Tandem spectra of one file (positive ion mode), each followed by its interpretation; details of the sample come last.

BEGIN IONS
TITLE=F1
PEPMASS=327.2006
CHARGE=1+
57.070 55 C4H9+
71.085 85 C5H11+
85.101 66 C6H13+
89.059 999 C4H9O2+
91.054 236 C7H7+
98.984 49
105.069 55 C8H9+
107.070 80 C4H11O3+
133.085 928 C6H13O3+
171.011 56
177.112 163 C8H17O4+
185.026 101
199.042 50
253.085 98
267.101 88
295.095 216
309.186 52
327.197 369 precursor
END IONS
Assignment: Likely heptaethylene glycol, OCCOCCOCCOCCOCCOCCOCCO or a close isomer (C14H30O8, [M+H]+). tR 0.0 min.
Ranked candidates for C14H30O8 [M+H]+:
  heptaethylene glycol, OCCOCCOCCOCCOCCOCCOCCO, p=0.44
  not listed, p=0.56

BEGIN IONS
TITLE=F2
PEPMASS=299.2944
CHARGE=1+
57.069 94 C4H9+
69.069 43 C5H9+
71.085 141 C5H11+
83.085 62 C6H11+
85.101 151 C6H13+
91.054 245
95.085 44 C7H11+
97.101 62 C7H13+
103.075 134 C5H11O2+
105.069 54
117.090 83 C6H13O2+
125.096 37 C8H13O+
135.116 44 C10H15+
159.010 85
177.021 36
185.026 63
281.154 68
299.293 999 precursor
END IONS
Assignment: Likely formula C19H38O2 ([M+H]+, ion C19H39O2+). tR 0.0 min.
Ranked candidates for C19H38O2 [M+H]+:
  Methyl stearate, CCCCCCCCCCCCCCCCCC(=O)OC, p=0.20
  not listed, p=0.80

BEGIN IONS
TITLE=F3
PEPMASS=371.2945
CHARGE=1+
89.059 430
133.085 382
135.116 95 C10H15+
147.116 66 C11H15+
149.132 89 C11H17+
161.132 82 C12H17+
163.148 63 C12H19+
175.148 63 C13H19+
189.163 61 C14H21+
201.163 64 C15H21+
215.179 109 C16H23+
229.194 66 C17H25+
235.169 109 C15H23O2+
261.184 131 C17H25O2+
275.199 100 C18H27O2+
289.215 71 C19H29O2+
339.267 119 C24H35O+
371.293 999 precursor
END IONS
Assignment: Likely Methyl Deoxycholate, COC(=O)CCC(C)C1CCC2C3CCC4CC(O)CCC4(C)C3CC(O)C12C or a close isomer (C25H42O4, [M+H-2H2O]+). tR 0.0 min.
Ranked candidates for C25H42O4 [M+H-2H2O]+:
  Methyl Deoxycholate, COC(=O)CCC(C)C1CCC2C3CCC4CC(O)CCC4(C)C3CC(O)C12C, p=0.12
  COC(=O)CCC(C)C1CCC2C3C(O)CC4CC(O)CCC4(C)C3CCC12C, p=0.04
  not listed, p=0.84

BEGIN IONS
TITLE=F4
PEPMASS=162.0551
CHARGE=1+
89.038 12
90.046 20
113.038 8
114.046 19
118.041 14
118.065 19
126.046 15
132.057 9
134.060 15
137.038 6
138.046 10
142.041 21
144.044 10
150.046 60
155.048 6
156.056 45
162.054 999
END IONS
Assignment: The ion is C9H8NO2+. tR 0.1 min.

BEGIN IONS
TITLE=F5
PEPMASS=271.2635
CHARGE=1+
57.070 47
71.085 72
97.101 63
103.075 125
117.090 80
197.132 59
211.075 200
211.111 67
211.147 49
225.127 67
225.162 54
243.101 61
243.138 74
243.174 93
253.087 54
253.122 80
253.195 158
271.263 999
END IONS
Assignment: The ion is C17H35O2+. This scan alone may not settle the call. tR 0.2 min.

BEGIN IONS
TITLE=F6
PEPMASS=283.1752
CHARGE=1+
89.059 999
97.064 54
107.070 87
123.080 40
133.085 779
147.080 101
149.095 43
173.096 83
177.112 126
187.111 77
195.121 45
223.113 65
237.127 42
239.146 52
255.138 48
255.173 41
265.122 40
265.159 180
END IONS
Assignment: Tentative formulas, best first: C12H27O7+ 0.66. The first would be C12H26O7 as [M+H]+. If C12H27O7+: fragment formulas: 195.121 C8H19O5+, 177.112 C8H17O4+, 149.095 C10H13O+, 147.080 C10H11O+, 133.085 C6H13O3+, 107.070 C4H11O3+, 97.064 C6H9O+, 89.059 C4H9O2+. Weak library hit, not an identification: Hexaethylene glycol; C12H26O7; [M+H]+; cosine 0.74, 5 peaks. tR 0.3 min.

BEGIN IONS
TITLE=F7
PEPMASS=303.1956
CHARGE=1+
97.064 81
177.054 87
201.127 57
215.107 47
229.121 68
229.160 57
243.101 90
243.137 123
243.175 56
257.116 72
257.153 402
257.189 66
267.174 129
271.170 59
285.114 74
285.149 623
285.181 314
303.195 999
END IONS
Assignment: The ion is C19H27O3+. tR 0.4 min.

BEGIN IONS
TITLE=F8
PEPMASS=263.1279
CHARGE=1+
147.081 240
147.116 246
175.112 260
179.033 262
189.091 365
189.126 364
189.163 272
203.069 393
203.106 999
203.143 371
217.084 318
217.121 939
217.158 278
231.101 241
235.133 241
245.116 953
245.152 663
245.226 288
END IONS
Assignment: Precursor loses H2O to 245.116, CH2O2 to 217.121, C2H4O2 to 203.106, C2H2O3 to 189.126. Tentative formulas, best first: C15H19O4+ 0.92. If C15H19O4+: assigned ions: 245.116 C15H17O3+, 231.101 C14H15O3+, 217.121 C14H17O2+, 203.106 C13H15O2+, 203.069 C12H11O3+, 189.126 C13H17O+, 189.091 C12H13O2+, 179.033 C9H7O4+, 175.112 C12H15O+, 147.116 C11H15+, 147.081 C10H11O+. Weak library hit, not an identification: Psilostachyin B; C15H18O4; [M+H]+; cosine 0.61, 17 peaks. tR 0.4 min.

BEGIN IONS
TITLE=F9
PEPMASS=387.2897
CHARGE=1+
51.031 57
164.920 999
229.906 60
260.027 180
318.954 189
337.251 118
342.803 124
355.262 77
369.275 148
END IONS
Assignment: Ion formula probably C25H39O3+. Much of the strong signal is not assigned to this ion. tR 0.6 min.

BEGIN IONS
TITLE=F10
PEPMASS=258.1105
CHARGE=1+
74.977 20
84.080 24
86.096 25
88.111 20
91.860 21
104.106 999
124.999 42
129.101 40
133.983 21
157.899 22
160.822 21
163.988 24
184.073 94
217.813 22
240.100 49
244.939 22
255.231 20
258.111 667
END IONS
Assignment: Tentative formulas, best first: C8H21NO6P+ 0.81. If C8H21NO6P+: peaks explained: 184.073 C5H15NO4P+, 124.999 C2H6O4P+, 104.106 C5H14NO+. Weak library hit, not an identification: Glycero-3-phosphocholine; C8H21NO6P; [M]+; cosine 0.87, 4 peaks. tR 0.6 min.

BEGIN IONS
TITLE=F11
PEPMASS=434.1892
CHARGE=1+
169.097 141 C8H13N2O2+
201.069 98
235.056 32
252.083 20
257.196 39 C12H25N4O2+
266.098 31 C9H20N3O2S2+
272.142 32 C12H22N3O2S+
289.169 32 C12H25N4O2S+
304.114 24 C12H22N3O2S2+
306.130 42 C12H24N3O2S2+
323.156 168 C12H27N4O2S2+
347.156 24 C14H27N4O2S2+
374.167 49 C15H28N5O2S2+
375.151 26 C15H27N4O3S2+
392.177 68 C15H30N5O3S2+
416.177 94 C17H30N5O3S2+
417.161 32 C17H29N4O4S2+
434.188 999 precursor
END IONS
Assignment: Likely formula C17H31N5O4S2 ([M+H]+, ion C17H32N5O4S2+). This scan alone may not settle the call. tR 0.7 min.

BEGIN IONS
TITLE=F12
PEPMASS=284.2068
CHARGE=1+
57.928 51
78.063 46
84.080 50
89.059 626 C4H9O2+
90.063 99
98.878 46
120.067 48
130.086 48
133.085 759 C6H13O3+
134.089 171
141.825 53
151.095 55 C6H15O4+
177.112 110
195.122 54 C8H19O5+
234.075 45
239.033 61
239.148 999 C10H23O6+
272.030 52
END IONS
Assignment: Likely formula C12H26O6 ([M+NH4]+, ion C12H30NO6+). tR 0.7 min.
Ranked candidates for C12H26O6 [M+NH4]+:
  3,6,9,12,15-Pentaoxaheptadecan-1-ol, CCOCCOCCOCCOCCOCCO, p=0.51
  not listed, p=0.49

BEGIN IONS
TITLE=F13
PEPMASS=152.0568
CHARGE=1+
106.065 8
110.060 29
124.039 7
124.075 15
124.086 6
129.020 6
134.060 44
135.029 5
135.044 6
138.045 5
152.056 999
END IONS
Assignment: Ion formula probably C5H6N5O+. This spectrum alone may not be enough to confirm it. tR 0.8 min.

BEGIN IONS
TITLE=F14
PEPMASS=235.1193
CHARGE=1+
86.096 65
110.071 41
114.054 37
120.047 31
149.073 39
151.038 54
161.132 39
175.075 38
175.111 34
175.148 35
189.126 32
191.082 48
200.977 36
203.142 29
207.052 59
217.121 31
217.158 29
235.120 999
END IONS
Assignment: Low-mass fragments fit 161.132 C12H17+, 114.054 C5H8NO2+, 110.071 C5H8N3+, 86.096 C5H12N+. tR 0.8 min.

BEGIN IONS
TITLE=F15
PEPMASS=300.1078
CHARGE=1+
60.080 29 C3H10N+
70.065 31 C4H8N+
85.028 554 C4H5O2+
116.070 27 C5H10NO2+
144.101 75 C7H14NO2+
157.096 103
168.050 15
168.112 39
176.091 11
185.091 63
203.102 148
210.086 20
213.122 40
241.033 158 C10H9O7+
254.114 14
282.106 26
282.134 24
300.106 999 precursor
END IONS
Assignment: Likely formula C13H17NO7 ([M+H]+, ion C13H18NO7+). tR 0.9 min.
Ranked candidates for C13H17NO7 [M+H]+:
  C[N+](C)(C)CC(CC(=O)[O-])OC(=O)c1ccc(C(=O)O)o1 (in silico), p=0.12
  C[N+](C)(C)CC(CC(=O)[O-])OC(=O)c1cocc1C(=O)O (in silico), p=0.06
  not listed, p=0.82

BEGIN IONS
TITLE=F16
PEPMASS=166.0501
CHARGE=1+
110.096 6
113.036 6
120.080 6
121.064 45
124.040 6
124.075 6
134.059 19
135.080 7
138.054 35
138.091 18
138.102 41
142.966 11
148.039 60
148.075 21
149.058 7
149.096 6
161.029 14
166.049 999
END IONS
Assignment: Ion formula probably C8H8NO3+. tR 1.0 min.

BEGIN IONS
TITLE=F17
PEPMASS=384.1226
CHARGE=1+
107.049 52 C7H7O+
160.042 401 C6H10NO2S+
174.058 40 C7H12NO2S+
180.064 39
183.058 73 C8H11N2OS+
189.068 999
191.081 106 C10H11N2O2+
229.063 87 C9H13N2O3S+
235.069 60 C11H11N2O4+
243.112 42 C14H15N2O2+
273.053 47 C10H13N2O5S+
277.099 126 C14H17N2O2S+
287.143 38
295.110 64 C14H19N2O3S+
305.094 107 C15H17N2O3S+
321.089 49 C15H17N2O4S+
323.105 528 C15H19N2O4S+
349.083 66 C16H17N2O5S+
END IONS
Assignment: Tentatively amoxicilloic acid, CC1(C)SC(C(NC(=O)C(N)c2ccc(O)cc2)C(=O)O)NC1C(=O)O or a related isomer (C16H21N3O6S, [M+H]+). Class: Carboxylic acids and derivatives. tR 1.0 min.
Ranked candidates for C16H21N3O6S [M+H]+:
  amoxicilloic acid, CC1(C)SC(C(NC(=O)C(N)c2ccc(O)cc2)C(=O)O)NC1C(=O)O, p=0.52
  CC(C)(S)C(N=CC(NC(=O)C(N)c1ccc(O)cc1)C(=O)O)C(=O)O, p=0.05
  not listed, p=0.43

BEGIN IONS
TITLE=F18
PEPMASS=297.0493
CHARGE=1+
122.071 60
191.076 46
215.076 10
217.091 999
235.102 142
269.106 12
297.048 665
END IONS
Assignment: Precursor loses SO3 to 217.091. Low-mass fragments fit 122.071 C6H8N3+. tR 1.1 min.

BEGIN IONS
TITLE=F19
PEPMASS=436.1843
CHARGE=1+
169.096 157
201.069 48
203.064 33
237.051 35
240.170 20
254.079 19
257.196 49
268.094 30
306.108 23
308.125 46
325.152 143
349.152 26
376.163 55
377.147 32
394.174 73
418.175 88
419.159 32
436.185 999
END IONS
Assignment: Low-mass fragments fit 169.096 C8H13N2O2+. tR 1.1 min.

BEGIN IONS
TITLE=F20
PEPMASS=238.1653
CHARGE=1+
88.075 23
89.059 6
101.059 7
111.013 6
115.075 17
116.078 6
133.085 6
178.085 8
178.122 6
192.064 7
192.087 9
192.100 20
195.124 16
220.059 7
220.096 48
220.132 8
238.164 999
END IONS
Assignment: The ion is C10H24NO5+. This scan alone may not settle the call. tR 1.2 min.

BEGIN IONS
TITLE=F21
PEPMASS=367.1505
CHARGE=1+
144.080 225 C10H10N+
156.080 151 C11H10N+
160.042 144
188.070 278 C11H10NO2+
189.069 218 C15H9+
202.086 228 C12H12NO2+
205.097 126 C11H13N2O2+
229.097 521 C13H13N2O2+
230.081 999 C13H12NO3+
247.107 557 C13H15N2O3+
258.112 194 C15H16NO3+
276.122 181 C15H18NO4+
284.091 128 C16H14NO4+
314.102 158 C17H16NO5+
332.112 436 C17H18NO6+
349.139 113 C17H21N2O6+
350.123 268 C17H20NO7+
367.149 477 precursor
END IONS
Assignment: Likely 1-beta-D-Glucopyranosyl-L-tryptophan, NC(Cc1cn(C2OC(CO)C(O)C(O)C2O)c2ccccc12)C(=O)O or a close isomer (C17H22N2O7, [M+H]+). tR 1.3 min.
Ranked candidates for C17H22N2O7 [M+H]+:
  Tryptophan 2-C-mannoside, NC(Cc1c(C2OC(CO)C(O)C(O)C2O)[nH]c2ccccc12)C(=O)O, p=0.30
  O=C(O)C1Cc2c([nH]c3ccccc23)C(C(O)C(O)C(O)C(O)CO)N1, p=0.12
  1-beta-D-Glucopyranosyl-L-tryptophan, NC(Cc1cn(C2OC(CO)C(O)C(O)C2O)c2ccccc12)C(=O)O, p=0.10
  not listed, p=0.48

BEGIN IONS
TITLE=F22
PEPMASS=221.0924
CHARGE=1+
130.065 41 C9H8N+
132.044 12
157.075 19
158.059 91 C10H8NO+
161.095 12
175.086 999 C10H11N2O+
176.070 10
186.055 13
203.081 16
204.065 46 C11H10NO3+
221.091 403 precursor
END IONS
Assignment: Tentatively Oxindolylalanine, NC(CC1C(=O)Nc2ccccc21)C(=O)O (C11H12N2O3, [M+H]+). Class: Indoles and derivatives. tR 1.4 min.
Ranked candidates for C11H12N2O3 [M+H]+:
  Oxindolylalanine, NC(CC1C(=O)Nc2ccccc21)C(=O)O, p=0.64
  O=C(O)C1CC2c3ccccc3NOC2N1, p=0.04
  2-(3-amino-2-oxo-3,4-dihydro-1H-quinolin-4-yl)acetic acid, NC1C(=O)Nc2ccccc2C1CC(=O)O, p=0.04
  O=C(O)C1CC2(O)c3ccccc3NC2N1, p=0.03
  not listed, p=0.25

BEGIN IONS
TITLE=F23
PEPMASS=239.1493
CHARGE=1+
87.044 29
89.059 999 C4H9O2+
107.070 109 C4H11O3+
133.085 660 C6H13O3+
151.096 92 C6H15O4+
161.096 24
167.082 25
177.112 57 C8H17O4+
179.082 27
179.106 26
193.043 37
193.097 54
195.122 37
196.114 44
207.102 26
221.091 58
221.154 36
222.112 27
END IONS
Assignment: Tentatively pentaethylene glycol, OCCOCCOCCOCCOCCO (C10H22O6, [M+H]+). tR 1.4 min.
Ranked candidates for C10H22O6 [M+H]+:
  pentaethylene glycol, OCCOCCOCCOCCOCCO, p=0.59
  not listed, p=0.41

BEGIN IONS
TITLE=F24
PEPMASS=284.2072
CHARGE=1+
70.065 204
89.059 518 C4H9O2+
116.070 126
130.086 113
133.085 714 C6H13O3+
151.096 113 C6H15O4+
177.111 133
193.096 119
199.144 80
222.072 89
224.104 327
225.122 105
238.119 115
239.148 999 C10H23O6+
252.100 179
266.065 96
266.106 148
266.135 283
END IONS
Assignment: The ion is C12H30NO6+. This scan alone may not settle the call. tR 1.4 min.

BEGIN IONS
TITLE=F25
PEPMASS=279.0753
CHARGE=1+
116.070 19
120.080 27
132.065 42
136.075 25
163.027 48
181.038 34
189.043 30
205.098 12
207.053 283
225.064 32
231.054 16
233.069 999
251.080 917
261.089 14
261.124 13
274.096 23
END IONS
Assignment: Precursor loses CO to 251.080, CH2O2 to 233.069. tR 1.6 min.

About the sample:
Source given for the study: environmental samples
MS platform: LTQ Orbitrap Elite
Material: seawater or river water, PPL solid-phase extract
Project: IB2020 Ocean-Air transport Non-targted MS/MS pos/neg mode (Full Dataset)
